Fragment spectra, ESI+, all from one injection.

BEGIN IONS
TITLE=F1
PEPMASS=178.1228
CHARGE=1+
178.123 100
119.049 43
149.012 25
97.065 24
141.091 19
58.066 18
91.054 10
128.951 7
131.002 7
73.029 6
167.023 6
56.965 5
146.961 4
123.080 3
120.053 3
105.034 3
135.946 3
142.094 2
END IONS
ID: Tentatively trimethyl(phenacyl)azanium, C[N+](C)(C)CC(=O)c1ccccc1 or a related isomer (C11H16NO, [M]+). Confidence 0.50. RT 50 s.
Chance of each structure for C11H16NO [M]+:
trimethyl(phenacyl)azanium, C[N+](C)(C)CC(=O)c1ccccc1, p=48%
not listed, p=52%

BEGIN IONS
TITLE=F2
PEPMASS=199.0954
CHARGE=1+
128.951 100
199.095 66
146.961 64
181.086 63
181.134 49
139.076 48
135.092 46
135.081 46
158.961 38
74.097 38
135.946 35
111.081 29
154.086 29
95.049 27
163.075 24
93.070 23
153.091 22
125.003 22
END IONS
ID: Neutral losses: H2O to 181.086, 2 H2O to 163.075, C2H4O2 to 139.076, CH2O2 + H2O to 135.081. Low-mass fragments fit 154.086 C8H12NO2+, 135.092 C8H11N2+, 135.081 C9H11O+, 111.081 C7H11O+, 95.049 C6H7O+, 93.070 C7H9+. RT 39 s.

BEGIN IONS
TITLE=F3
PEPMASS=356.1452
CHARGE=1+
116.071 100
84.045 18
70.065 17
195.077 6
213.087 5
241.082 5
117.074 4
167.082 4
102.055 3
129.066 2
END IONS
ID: Likely formula C15H21N3O7 ([M+H]+, ion C15H22N3O7+). Confidence 0.73. RT 55 s.
Chance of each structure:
Glu-Glu-Pro, NC(CCC(=O)O)C(=O)NC(CCC(=O)O)C(=O)N1CCCC1C(=O)O as [M+H-H2O]+, p=18%
O=C(O)CCC(NC(=O)C1CCC(=O)N1)C(=O)N1CCCC1C(=O)O as [M+H]+ (in silico), p=13%
not listed, p=69%

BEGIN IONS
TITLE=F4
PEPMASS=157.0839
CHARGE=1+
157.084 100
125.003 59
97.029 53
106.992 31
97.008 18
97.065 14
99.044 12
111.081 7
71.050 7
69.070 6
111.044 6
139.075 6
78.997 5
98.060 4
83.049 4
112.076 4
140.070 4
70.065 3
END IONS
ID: Ion formula probably C6H14NaO3+. Some main peaks are unassigned, so the spectrum may be mixed. RT 37 s.

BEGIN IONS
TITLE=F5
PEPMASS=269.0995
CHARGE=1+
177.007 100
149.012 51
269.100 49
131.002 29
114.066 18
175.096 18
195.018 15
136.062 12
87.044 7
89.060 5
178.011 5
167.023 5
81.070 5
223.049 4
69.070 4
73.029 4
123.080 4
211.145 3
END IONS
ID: Ion formula probably C11H18NaO6+. Another ion of the same compound would help confirm this. Some main peaks are unassigned, so the spectrum may be mixed. RT 50 s.

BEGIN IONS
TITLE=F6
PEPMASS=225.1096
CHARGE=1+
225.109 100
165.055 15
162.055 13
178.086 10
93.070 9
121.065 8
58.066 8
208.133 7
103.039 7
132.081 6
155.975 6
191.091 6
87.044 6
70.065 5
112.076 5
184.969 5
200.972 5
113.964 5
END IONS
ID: Low-mass fragments fit 132.081 C9H10N+, 103.039 C4H7O3+, 87.044 C4H7O2+, 70.065 C4H8N+, 58.066 C3H8N+. RT 33 s.

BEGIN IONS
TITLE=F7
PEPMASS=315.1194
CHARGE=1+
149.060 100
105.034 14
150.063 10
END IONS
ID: Formula candidates: C13H19N2O7+, score 0.26. RT 55 s.

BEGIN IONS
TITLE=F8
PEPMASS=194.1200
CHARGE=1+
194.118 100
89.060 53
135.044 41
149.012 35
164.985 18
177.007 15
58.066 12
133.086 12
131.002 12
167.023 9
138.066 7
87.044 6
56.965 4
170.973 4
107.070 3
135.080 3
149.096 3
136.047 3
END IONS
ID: Likely formula C11H15NO2 ([M+H]+, ion C11H16NO2+). Confidence 0.85. RT 51 s.

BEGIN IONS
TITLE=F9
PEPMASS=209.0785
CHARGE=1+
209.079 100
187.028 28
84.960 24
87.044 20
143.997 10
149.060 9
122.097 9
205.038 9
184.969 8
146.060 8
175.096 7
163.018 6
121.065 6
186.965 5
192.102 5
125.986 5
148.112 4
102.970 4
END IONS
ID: Composition C9H14NaO4+; not identified further. Another ion of the same compound would help confirm this. RT 48 s.

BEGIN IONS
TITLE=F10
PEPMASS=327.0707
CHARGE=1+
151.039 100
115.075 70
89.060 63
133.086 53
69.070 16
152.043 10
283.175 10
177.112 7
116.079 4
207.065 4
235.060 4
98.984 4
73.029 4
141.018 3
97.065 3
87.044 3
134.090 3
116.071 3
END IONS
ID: Neutral losses: C6H8O6 to 151.039. Low-mass fragments fit 133.086 C6H13O3+, 115.075 C6H11O2+, 89.060 C4H9O2+, 69.070 C5H9+. RT 51 s.

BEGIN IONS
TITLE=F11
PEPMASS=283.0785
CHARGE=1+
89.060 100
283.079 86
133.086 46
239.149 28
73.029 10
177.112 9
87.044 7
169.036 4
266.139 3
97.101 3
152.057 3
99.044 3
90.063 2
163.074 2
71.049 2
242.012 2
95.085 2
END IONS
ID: Formula candidates: C11H16NaO7+, score 0.19. Low-mass fragments fit 89.060 C4H9O2+, 87.044 C4H7O2+, 73.029 C3H5O2+. RT 52 s.

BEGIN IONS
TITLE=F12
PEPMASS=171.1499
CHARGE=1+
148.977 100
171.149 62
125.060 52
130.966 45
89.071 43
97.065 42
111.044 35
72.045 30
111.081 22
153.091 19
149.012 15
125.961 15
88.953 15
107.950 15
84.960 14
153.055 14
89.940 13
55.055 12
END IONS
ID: Ion formula probably C9H19N2O+. Some main peaks are unassigned, so the spectrum may be mixed. RT 53 s.

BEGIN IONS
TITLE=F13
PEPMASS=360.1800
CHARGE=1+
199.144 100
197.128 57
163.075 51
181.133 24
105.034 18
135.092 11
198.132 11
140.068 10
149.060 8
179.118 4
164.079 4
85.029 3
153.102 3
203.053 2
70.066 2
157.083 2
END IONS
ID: Composition C20H26NO5+; not identified further. A better scan would help confirm this. Some main peaks are unassigned, so the spectrum may be mixed. RT 36 s.

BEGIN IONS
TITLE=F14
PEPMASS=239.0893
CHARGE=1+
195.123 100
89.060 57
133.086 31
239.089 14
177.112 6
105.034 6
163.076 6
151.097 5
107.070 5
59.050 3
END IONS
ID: Ion formula probably C10H16NaO5+. A better scan would help confirm this. RT 38 s.

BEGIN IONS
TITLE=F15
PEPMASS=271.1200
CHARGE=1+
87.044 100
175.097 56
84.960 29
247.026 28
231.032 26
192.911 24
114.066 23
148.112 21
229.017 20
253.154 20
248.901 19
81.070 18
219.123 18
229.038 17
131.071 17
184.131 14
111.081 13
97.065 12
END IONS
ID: Low-mass fragments fit 148.112 C10H14N+, 131.071 C6H11O3+, 111.081 C7H11O+, 97.065 C6H9O+, 87.044 C4H7O2+, 81.070 C6H9+. RT 46 s.

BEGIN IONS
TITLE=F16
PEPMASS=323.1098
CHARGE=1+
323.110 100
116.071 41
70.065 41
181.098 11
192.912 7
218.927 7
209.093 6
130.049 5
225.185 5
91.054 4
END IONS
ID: Low-mass fragments fit 116.071 C5H10NO2+, 91.054 C7H7+, 70.065 C4H8N+. RT 49 s.

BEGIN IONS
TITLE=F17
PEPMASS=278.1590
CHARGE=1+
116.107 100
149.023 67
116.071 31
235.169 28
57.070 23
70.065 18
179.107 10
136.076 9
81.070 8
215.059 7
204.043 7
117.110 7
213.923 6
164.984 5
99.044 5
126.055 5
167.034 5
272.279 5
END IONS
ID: Ion formula probably C12H24NO6+. A better scan would help confirm this. Confidence 0.89. RT 47 s.

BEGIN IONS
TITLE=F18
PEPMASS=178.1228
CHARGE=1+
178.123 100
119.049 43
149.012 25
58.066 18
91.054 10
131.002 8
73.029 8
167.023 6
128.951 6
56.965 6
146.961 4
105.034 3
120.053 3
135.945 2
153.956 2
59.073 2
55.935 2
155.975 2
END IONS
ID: Likely formula C11H16NO ([M]+, ion C11H16NO+). Confidence 0.81. RT 39 s.
Chance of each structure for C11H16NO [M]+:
trimethyl(phenacyl)azanium, C[N+](C)(C)CC(=O)c1ccccc1, p=51%
not listed, p=49%

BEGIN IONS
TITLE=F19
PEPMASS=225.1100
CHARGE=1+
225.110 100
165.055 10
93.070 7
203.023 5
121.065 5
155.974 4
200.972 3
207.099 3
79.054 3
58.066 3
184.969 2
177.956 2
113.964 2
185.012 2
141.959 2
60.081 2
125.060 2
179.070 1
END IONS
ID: Likely formula C10H18O4 ([M+Na]+, ion C10H18NaO4+). RT 55 s.

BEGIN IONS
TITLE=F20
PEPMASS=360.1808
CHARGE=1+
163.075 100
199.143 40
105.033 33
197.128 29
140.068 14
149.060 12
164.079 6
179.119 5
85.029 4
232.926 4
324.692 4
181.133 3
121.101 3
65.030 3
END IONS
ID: Tentatively Di(propylene glycol) dibenzoate, CC(COCC(C)OC(=O)c1ccccc1)OC(=O)c1ccccc1 or a related isomer (C20H22O5, [M+NH4]+). Confidence 0.60. RT 47 s.
Chance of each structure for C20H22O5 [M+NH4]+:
Di(propylene glycol) dibenzoate, CC(COCC(C)OC(=O)c1ccccc1)OC(=O)c1ccccc1, p=33%
2-(2-benzoyloxypropoxy)propyl benzoate, CC(COC(=O)c1ccccc1)OCC(C)OC(=O)c1ccccc1, p=11%
3-(3-benzoyloxypropoxy)propyl benzoate, O=C(OCCCOCCCOC(=O)c1ccccc1)c1ccccc1, p=8%
2-(1-benzoyloxypropan-2-yloxy)propyl benzoate, CC(COC(=O)c1ccccc1)OC(C)COC(=O)c1ccccc1, p=6%
not listed, p=42%

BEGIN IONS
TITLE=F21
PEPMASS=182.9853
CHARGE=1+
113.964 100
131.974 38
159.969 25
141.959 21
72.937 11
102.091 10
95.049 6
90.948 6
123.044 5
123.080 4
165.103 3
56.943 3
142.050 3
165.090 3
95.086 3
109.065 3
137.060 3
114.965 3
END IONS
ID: Reads as inorganic or metal-containing ion. Confidence 0.80. RT 37 s.

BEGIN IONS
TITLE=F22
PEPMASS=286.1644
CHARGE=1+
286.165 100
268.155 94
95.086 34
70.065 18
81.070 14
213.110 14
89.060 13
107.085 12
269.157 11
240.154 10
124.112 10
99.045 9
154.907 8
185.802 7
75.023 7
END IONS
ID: Ion formula probably C14H24NO5+. A better scan would help confirm this. Confidence 0.79. RT 54 s.

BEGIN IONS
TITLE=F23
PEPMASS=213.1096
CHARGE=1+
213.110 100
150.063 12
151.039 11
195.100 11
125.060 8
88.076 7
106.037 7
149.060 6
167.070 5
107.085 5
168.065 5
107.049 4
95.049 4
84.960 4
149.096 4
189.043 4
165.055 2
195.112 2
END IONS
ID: Ion formula probably C9H18NaO4+. This spectrum alone may not be enough to confirm it. RT 49 s.

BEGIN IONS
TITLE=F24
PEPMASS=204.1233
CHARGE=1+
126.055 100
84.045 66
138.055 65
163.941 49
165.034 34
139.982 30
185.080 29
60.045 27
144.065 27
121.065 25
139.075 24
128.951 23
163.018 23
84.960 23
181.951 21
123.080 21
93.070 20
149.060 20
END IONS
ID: Composition C9H18NO4+; not identified further. A better scan would help confirm this. Confidence 0.96. RT 42 s.

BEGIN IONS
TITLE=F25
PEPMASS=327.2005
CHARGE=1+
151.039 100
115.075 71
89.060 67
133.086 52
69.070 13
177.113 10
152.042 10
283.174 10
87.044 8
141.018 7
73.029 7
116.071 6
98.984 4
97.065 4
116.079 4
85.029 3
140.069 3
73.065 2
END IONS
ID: [M+H]+ of C14H30O8; best candidate, uncertain: heptaethylene glycol, OCCOCCOCCOCCOCCOCCOCCO. Likely class: Organooxygen compounds. Confidence 0.52. RT 51 s.
Chance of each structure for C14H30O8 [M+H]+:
heptaethylene glycol, OCCOCCOCCOCCOCCOCCOCCO, p=52%
not listed, p=48%

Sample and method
Source: Homo sapiens
Acquired on: Q Exactive
Material: feces
Time: day 1
Method: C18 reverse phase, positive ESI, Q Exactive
Extract: ethanol-water (9:1)
Tags: SEED, untargeted metabolomics, fecal
